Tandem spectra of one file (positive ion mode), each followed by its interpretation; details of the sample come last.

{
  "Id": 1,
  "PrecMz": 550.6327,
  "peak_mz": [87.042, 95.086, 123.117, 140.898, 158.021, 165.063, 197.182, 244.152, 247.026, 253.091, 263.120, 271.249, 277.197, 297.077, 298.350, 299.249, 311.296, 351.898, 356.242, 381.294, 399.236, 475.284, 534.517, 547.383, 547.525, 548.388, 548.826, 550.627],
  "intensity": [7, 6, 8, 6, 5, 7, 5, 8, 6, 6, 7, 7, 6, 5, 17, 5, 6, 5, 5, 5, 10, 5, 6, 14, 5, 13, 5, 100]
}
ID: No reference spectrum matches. Formula: undetermined. Fragments with one fitting formula: 123.117 C9H15+, 95.086 C7H11+. RT 550 s.

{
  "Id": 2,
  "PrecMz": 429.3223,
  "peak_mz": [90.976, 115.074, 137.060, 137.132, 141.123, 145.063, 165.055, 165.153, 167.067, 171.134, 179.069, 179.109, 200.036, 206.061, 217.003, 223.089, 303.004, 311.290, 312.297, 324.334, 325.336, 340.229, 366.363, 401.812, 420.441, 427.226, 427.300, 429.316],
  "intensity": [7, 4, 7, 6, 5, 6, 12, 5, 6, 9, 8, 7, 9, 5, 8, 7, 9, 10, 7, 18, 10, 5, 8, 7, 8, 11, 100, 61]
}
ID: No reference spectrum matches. Formula: undetermined. Fragments with one fitting formula: 137.132 C10H17+, 137.060 C8H9O2+. RT 549 s.

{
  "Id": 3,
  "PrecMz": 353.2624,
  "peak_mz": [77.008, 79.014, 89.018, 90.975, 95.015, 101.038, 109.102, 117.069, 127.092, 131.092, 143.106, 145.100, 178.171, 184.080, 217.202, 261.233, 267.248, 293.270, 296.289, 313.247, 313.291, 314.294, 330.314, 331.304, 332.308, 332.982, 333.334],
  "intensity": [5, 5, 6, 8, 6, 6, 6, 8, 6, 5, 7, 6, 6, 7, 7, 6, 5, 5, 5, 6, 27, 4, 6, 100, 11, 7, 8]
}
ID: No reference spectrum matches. Formula: undetermined. Fragments with one fitting formula: 145.100 C11H13+, 117.069 C9H9+, 109.102 C8H13+, 101.038 C8H5+. RT 476 s.

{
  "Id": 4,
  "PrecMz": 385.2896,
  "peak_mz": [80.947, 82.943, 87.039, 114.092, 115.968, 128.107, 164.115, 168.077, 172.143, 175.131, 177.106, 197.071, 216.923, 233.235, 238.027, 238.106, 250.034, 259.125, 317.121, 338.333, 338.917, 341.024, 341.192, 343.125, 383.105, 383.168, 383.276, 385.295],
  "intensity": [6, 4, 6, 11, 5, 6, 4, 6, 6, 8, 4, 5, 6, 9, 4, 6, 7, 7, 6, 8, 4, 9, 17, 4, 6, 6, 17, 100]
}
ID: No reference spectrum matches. Formula: undetermined. Fragments with one fitting formula: 172.143 C8H18N3O+, 114.092 C6H12NO+. RT 602 s.

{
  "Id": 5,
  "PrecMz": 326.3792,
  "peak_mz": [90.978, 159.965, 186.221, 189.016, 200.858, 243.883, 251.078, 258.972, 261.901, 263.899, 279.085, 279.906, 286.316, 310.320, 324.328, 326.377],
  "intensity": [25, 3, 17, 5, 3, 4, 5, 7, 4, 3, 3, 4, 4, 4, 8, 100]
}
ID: Ion formula probably C22H48N+. RT 631 s.

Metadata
MS platform: maXis
Study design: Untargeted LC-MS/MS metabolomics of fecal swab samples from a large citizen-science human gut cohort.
Run type: blank
Project: AmericanGut3K dataset
